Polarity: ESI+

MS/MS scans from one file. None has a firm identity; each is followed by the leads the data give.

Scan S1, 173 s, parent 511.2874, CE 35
70.066:100[C4H8N+] 86.061:5[C4H8NO+] 86.097:5[C5H12N+] 127.087:93[C6H11N2O+] 139.087:3 141.102:5[C7H13N2O+] 155.081:62[C7H11N2O2+] 169.097:5[C8H13N2O2+] 171.076:5[C7H11N2O3+] 183.149:3 187.108:21[C8H15N2O3+] 208.108:9[C10H14N3O2+] 212.103:5[C9H14N3O3+] 226.118:7[C10H16N3O3+] 229.154:45[C11H21N2O3+] 244.129:3 250.118:3 255.144:4 268.129:4 283.140:8[C12H19N4O4+] 286.176:12 325.150:4 357.175:7 454.228:4 511.280:4 511.294:4[C23H39N6O7+ precursor]
Identity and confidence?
C23H39N6O7+; most likely C23H38N6O7 as [M+H]+. No structure assigned. Confidence 0.73.

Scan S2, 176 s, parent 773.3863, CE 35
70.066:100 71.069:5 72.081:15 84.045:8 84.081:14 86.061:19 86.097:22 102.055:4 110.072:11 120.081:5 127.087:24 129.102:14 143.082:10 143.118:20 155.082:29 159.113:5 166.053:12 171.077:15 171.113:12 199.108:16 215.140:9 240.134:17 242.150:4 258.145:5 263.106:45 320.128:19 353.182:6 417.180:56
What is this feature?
Fragments with one fitting formula: 171.113 C8H15N2O2+, 171.077 C7H11N2O3+, 155.082 C7H11N2O2+, 143.118 C7H15N2O+, 143.082 C6H11N2O2+, 129.102 C6H13N2O+, 127.087 C6H11N2O+, 120.081 C8H10N+, 110.072 C5H8N3+, 86.097 C5H12N+, 86.061 C4H8NO+, 84.045 C4H6NO+. No confident formula. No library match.

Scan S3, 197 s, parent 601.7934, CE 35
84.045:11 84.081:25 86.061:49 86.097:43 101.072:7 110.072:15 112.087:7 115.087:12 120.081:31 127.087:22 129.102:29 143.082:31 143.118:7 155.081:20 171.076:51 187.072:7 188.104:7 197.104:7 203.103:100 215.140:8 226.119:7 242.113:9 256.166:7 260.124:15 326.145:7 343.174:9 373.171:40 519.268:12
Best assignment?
Fragments with one fitting formula: 171.076 C7H11N2O3+, 155.081 C7H11N2O2+, 143.118 C7H15N2O+, 143.082 C6H11N2O2+, 129.102 C6H13N2O+, 127.087 C6H11N2O+, 120.081 C8H10N+, 115.087 C5H11N2O+, 112.087 C5H10N3+, 110.072 C5H8N3+, 86.097 C5H12N+, 86.061 C4H8NO+, 84.081 C5H10N+. No confident formula. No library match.

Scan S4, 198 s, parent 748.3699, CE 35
70.066:100[C4H8N+] 72.081:7[C4H10N+] 84.045:8[C4H6NO+] 84.081:26[C5H10N+] 86.060:16[C4H8NO+] 86.097:26[C5H12N+] 102.055:6[C4H8NO2+] 110.072:11[C5H8N3+] 115.087:7[C5H11N2O+] 116.071:4[C5H10NO2+] 120.081:9[C8H10N+] 127.087:10[C6H11N2O+] 129.102:31[C6H13N2O+] 136.076:4[C8H10NO+] 143.082:8[C6H11N2O2+] 147.113:10[C6H15N2O2+] 155.081:10[C7H11N2O2+] 167.081:8[C8H11N2O2+] 171.076:13[C7H11N2O3+] 183.150:4[C10H19N2O+] 185.092:12[C8H13N2O3+] 189.087:5[C7H13N2O4+] 217.134:18[C13H17N2O+] 226.155:11[C11H20N3O2+] 233.095:11[C9H17N2O3S+] 244.165:35[C11H22N3O3+] 245.128:5[C14H17N2O2+] 261.091:6
Identity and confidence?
Likely CSCCC(NC(=O)C(N)CCC(=O)O)C(=O)N1CCCC1C(=O)NC(Cc1ccccc1)C(=O)N1CCCC1C(=O)NC(CCCCN)C(=O)O or a close isomer (C35H53N7O9S, [M+H]+). Likely class: Polypeptides. Confidence 0.75.
Possible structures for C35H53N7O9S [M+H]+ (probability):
  CSCCC(NC(=O)C(N)CCC(=O)O)C(=O)N1CCCC1C(=O)NC(Cc1ccccc1)C(=O)N1CCCC1C(=O)NC(CCCCN)C(=O)O 75%
  something else 25%

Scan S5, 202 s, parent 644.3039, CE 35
70.029:6[C3H4NO+] 70.066:100[C4H8N+] 72.081:7[C4H10N+] 84.045:9[C4H6NO+] 84.081:6[C5H10N+] 86.097:17[C5H12N+] 97.076:7[C5H9N2+] 125.071:68[C6H9N2O+] 129.066:8[C5H9N2O2+] 129.102:9[C6H13N2O+] 130.065:10[C9H8N+] 133.061:18[C4H9N2O3+] 147.076:9[C5H11N2O3+] 159.092:51[C10H11N2+] 170.060:14[C11H8NO+] 171.076:8[C7H11N2O3+] 183.113:6[C9H15N2O2+] 187.087:7[C11H11N2O+] 228.134:6[C10H18N3O3+] 229.118:5[C10H17N2O4+] 244.093:20[C9H14N3O5+] 244.129:8[C10H18N3O4+] 256.144:48[C15H18N3O+] 284.139:31 285.087:10[C15H13N2O4+] 302.114:9[C15H16N3O4+] 399.165:7[C19H27O9+] 413.145:7
Best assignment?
C30H42N7O9+; most likely C30H41N7O9 as [M+H]+. No structure assigned. Confidence 0.90.
Possible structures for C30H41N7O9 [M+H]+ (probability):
  CC(C)C(NC(=O)C(CCC(N)=O)NC(=O)C(CC(=O)O)NC(=O)C(Cc1c[nH]c2ccccc12)NC(=O)C1CCCN1)C(=O)O (in silico) 19%
  something else 81%

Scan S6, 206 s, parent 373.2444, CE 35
70.066:24[C4H8N+] 72.081:4[C4H10N+] 84.045:6[C4H6NO+] 84.081:10[C5H10N+] 86.061:4 86.097:100[C5H12N+] 101.071:4 120.081:6[C8H10N+] 129.102:11[C6H13N2O+] 131.118:25[C6H15N2O+] 132.102:6[C6H14NO2+] 143.082:3 143.118:5[C7H15N2O+] 157.134:8[C8H17N2O+] 159.092:3 171.077:3 197.129:6[C10H17N2O2+] 208.096:6 225.123:6[C11H17N2O3+] 242.149:19[C11H20N3O3+] 243.133:6
Best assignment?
[M+H]+ of C17H32N4O5; a weak lead is Gln-Leu-Ile, CCC(C)C(NC(=O)C(CC(C)C)NC(=O)C(N)CCC(N)=O)C(=O)O or something close to it. Confidence 0.51.

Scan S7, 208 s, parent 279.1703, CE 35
86.097:100[C5H12N+] 120.081:23[C8H10N+] 166.086:10[C9H12NO2+] 204.044:4
What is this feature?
[M+H]+ of C15H22N2O3; a weak lead is H-Leu-Phe-OH, CC(C)CC(N)C(=O)NC(Cc1ccccc1)C(=O)O or something close to it. Likely class: Carboxylic acids and derivatives. Confidence 0.52.
Possible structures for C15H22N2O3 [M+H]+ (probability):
  H-Leu-Phe-OH, CC(C)CC(N)C(=O)NC(Cc1ccccc1)C(=O)O 52%
  H-Ile-Phe, CCC(C)C(N)C(=O)NC(Cc1ccccc1)C(=O)O 6%
  something else 42%

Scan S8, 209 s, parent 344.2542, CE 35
70.066:19[C4H8N+] 72.081:18[C4H10N+] 84.081:3 86.097:100[C5H12N+] 185.165:18[C10H21N2O+] 199.180:17[C11H23N2O+]
What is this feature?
[M+H]+ of C17H33N3O4; a weak lead is Leu-Ile-Val, CCC(C)C(NC(=O)C(N)CC(C)C)C(=O)NC(C(=O)O)C(C)C or something close to it. Confidence 0.51.
Possible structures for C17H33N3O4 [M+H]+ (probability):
  Ile-Ile-Val, CCC(C)C(N)C(=O)NC(C(=O)NC(C(=O)O)C(C)C)C(C)CC 18%
  Leu-Ile-Val, CCC(C)C(NC(=O)C(N)CC(C)C)C(=O)NC(C(=O)O)C(C)C 7%
  Ile-Leu-Val, CCC(C)C(N)C(=O)NC(CC(C)C)C(=O)NC(C(=O)O)C(C)C 7%
  Leu-Leu-Val, CC(C)CC(N)C(=O)NC(CC(C)C)C(=O)NC(C(=O)O)C(C)C 5%
  something else 63%
